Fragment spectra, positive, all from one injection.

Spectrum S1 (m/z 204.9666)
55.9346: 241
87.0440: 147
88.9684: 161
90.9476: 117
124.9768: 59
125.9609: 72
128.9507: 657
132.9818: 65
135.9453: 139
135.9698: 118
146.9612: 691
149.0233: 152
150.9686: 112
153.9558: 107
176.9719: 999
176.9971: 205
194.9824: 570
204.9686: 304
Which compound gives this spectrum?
Reads as inorganic or metal-containing ion. (p = 0.80). Retention 2.1 min.

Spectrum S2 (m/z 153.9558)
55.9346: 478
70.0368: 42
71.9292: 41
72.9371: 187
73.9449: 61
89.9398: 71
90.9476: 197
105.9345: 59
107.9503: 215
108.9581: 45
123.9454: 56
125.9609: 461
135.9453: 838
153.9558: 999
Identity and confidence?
Probably not a sample metabolite as such: iron adduct ion, FeC2H5NO2Na+. (p = 0.97). Retention 2.1 min.

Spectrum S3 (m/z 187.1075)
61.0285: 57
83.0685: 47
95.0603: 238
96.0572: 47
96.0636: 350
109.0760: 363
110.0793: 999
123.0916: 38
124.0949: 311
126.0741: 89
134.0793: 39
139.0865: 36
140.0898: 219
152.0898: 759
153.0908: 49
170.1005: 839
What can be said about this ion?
Ion formula C8H15N2O3+; adduct and structure open. This scan alone may not settle the call. Some main peaks are unassigned, so the spectrum may be mixed. Retention 2.1 min.

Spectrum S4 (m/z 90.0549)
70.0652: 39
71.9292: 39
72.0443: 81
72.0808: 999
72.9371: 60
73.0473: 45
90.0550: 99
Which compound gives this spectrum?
Ion formula C3H8NO2+; adduct and structure open. Retention 2.1 min.

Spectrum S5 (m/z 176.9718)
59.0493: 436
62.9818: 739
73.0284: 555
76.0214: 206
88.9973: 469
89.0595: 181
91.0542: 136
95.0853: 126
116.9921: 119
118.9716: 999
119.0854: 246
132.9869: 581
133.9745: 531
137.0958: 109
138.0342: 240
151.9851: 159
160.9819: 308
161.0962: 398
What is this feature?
Reads as inorganic or metal-containing ion. This scan alone may not settle the call. (p = 0.78). Retention 2.2 min.

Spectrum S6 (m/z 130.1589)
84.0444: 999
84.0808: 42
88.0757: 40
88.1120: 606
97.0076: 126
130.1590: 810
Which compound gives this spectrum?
Ion formula C8H20N+; adduct and structure open. Retention 2.2 min.

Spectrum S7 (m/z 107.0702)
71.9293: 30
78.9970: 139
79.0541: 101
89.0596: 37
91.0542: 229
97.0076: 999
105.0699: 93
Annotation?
Ion C4H11O3+, likely [M+H]+ of C4H10O3; structure open. Some main peaks are unassigned, so the spectrum may be mixed. Retention 2.2 min.

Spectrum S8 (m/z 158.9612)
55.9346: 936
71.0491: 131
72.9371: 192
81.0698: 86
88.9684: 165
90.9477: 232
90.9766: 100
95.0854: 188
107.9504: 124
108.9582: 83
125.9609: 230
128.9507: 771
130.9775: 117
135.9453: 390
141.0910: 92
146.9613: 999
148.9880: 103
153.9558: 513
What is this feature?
Reads as inorganic or metal-containing ion. (p = 0.80). Retention 2.2 min.

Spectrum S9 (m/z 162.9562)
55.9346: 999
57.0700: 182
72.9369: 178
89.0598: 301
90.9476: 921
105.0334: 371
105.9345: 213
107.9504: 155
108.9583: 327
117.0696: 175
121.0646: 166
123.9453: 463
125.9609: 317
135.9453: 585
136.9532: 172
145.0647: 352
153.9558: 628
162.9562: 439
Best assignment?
Reads as inorganic or metal-containing ion. (p = 0.80). Retention 2.2 min.

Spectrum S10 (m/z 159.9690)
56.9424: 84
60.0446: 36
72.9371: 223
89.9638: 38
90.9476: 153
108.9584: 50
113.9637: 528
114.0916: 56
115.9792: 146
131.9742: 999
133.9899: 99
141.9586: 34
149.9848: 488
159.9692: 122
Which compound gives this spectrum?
Reads as inorganic or metal-containing ion. (p = 0.80). Retention 2.2 min.

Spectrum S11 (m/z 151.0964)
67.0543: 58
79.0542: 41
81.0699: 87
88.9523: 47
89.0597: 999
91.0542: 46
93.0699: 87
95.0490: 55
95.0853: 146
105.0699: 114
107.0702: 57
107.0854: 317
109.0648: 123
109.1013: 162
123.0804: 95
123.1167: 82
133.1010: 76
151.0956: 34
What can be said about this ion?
[M+H]+ of C6H14O4; best candidate, uncertain: Triethylene glycol, OCCOCCOCCO. (p = 0.67). Retention 2.3 min.
Fragment ions: 67.0543: C5H7+ loss of CH8O4; 79.0542: C6H7+ loss of H8O4; 89.0597: C4H9O2+ loss of C2H6O2; 107.0702: C4H11O3+ loss of C2H4O; 151.0956: C6H15O4+ precursor
Ranked candidates for C6H14O4 [M+H]+: 67% Triethylene glycol, OCCOCCOCCO; 33% not listed

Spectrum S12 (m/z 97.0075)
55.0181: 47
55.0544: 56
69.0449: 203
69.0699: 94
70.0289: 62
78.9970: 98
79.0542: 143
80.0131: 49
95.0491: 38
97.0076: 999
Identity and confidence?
Losses from the precursor: H2O to 78.9970. Retention 2.3 min.

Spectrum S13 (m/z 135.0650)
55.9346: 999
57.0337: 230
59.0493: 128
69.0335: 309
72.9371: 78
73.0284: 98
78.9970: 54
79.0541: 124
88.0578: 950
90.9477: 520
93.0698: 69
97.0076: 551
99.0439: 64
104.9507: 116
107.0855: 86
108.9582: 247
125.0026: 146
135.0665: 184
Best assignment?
Ion C5H11O4+, likely [M+H]+ of C5H10O4; structure open. Some main peaks are unassigned, so the spectrum may be mixed. Retention 2.3 min.

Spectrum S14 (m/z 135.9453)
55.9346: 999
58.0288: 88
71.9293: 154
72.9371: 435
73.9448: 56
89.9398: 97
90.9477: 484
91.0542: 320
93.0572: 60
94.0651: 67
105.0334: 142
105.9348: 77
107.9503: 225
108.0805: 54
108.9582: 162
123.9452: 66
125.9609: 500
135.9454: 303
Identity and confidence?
Reads as inorganic or metal-containing ion. (p = 0.80). Retention 2.3 min.

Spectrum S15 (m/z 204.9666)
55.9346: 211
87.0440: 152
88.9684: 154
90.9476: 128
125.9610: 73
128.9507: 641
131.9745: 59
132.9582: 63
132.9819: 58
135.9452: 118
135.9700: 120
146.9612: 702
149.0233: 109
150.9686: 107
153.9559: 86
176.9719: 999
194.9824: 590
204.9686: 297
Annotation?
Reads as inorganic or metal-containing ion. (p = 0.80). Retention 2.3 min.

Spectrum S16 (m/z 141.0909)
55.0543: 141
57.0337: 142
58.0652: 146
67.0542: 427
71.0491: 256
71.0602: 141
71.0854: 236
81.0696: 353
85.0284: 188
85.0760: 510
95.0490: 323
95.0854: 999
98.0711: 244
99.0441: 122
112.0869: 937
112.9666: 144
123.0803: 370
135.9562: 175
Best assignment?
Ion C8H13O2+, likely [M+H]+ of C8H12O2; structure open. (p = 0.81). Retention 2.3 min.
Fragment ions: 55.0543: C4H7+ loss of C4H6O2; 57.0337: C3H5O+ loss of C5H8O; 67.0542: C5H7+ loss of C3H6O2; 71.0491: C4H7O+ loss of C4H6O; 71.0854: C5H11+ loss of C3H2O2; 81.0696: C6H9+ loss of C2H4O2; 85.0284: C4H5O2+ loss of C4H8; 95.0490: C6H7O+ loss of C2H6O; 95.0854: C7H11+ loss of CH2O2; 99.0441: C5H7O2+ loss of C3H6; 123.0803: C8H11O+ loss of H2O

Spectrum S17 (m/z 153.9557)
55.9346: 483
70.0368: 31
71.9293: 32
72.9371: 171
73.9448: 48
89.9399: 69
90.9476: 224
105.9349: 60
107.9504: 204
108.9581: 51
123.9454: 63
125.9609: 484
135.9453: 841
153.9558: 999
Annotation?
Probably not a sample metabolite as such: iron adduct ion, FeC2H5NO2Na+. (p = 0.97). Retention 2.3 min.

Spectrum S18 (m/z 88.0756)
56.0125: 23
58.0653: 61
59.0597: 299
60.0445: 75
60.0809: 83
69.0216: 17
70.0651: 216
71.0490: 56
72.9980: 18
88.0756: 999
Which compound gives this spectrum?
Ion C4H10NO+, likely [M+H]+ of C4H9NO; structure open. (p = 1.00). Retention 2.3 min.
Fragment ions: 58.0653: C3H8N+ loss of CH2O; 60.0445: C2H6NO+ loss of C2H4; 60.0809: C3H10N+ loss of CO; 70.0651: C4H8N+ loss of H2O; 71.0490: C4H7O+ loss of NH3; 88.0756: C4H10NO+ precursor
Ranked candidates for C4H9NO [M+H]+: 14% Butyramide, CCCC(N)=O; 6% Isobutyramide, CC(C)C(N)=O; 5% Morpholine, C1COCCN1; 4% 3-ethylaziridin-2-ol, CCC1NC1O; 71% not listed

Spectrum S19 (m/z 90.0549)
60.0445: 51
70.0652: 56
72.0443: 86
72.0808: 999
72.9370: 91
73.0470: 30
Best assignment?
Ion formula C3H8NO2+; adduct and structure open. Retention 2.3 min.

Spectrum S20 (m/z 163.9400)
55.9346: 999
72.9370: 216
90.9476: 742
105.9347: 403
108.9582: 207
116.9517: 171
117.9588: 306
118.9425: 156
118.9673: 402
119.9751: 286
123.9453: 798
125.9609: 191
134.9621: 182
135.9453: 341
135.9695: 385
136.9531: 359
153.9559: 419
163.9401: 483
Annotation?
Reads as inorganic or metal-containing ion. (p = 0.80). Retention 2.3 min.

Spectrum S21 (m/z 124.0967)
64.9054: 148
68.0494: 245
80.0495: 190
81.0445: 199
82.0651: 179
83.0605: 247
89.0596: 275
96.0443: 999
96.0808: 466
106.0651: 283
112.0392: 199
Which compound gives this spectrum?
Losses from the precursor: H2O + NH3 to 89.0596. Retention 2.4 min.

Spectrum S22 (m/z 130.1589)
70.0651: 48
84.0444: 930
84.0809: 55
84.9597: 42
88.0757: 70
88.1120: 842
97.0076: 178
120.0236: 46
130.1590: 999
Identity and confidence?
Ion formula C8H20N+; adduct and structure open. Retention 2.4 min.

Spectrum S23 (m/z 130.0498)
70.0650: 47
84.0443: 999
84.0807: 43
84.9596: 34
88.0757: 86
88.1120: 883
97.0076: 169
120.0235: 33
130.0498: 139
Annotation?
Ion C5H8NO3+, likely [M+H]+ of C5H7NO3; structure open. Retention 2.4 min.

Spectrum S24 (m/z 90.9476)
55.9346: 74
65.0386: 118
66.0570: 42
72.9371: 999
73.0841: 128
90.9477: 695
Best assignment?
Losses from the precursor: H2O to 72.9371. Retention 2.4 min.

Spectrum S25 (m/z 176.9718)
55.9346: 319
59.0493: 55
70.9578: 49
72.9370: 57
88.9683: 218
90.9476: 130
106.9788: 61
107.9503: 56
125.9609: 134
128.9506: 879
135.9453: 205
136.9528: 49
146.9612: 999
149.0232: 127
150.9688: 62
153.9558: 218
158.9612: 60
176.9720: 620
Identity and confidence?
Reads as inorganic or metal-containing ion. (p = 0.80). Retention 2.4 min.

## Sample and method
Source: Komagataella phaffii
Instrument: Q Exactive HF
Study design: Untargeted LC-MS/MS metabolomics of the yeast Komagataella phaffii measured in positive ion mode on a reverse phase column. The runs are three replicate injections with no treatment groups.
Sample: method: reverse phase, positive mode, DDA, Q Exactive HF
Study: Komagataella phaffii metabolites RP ACN
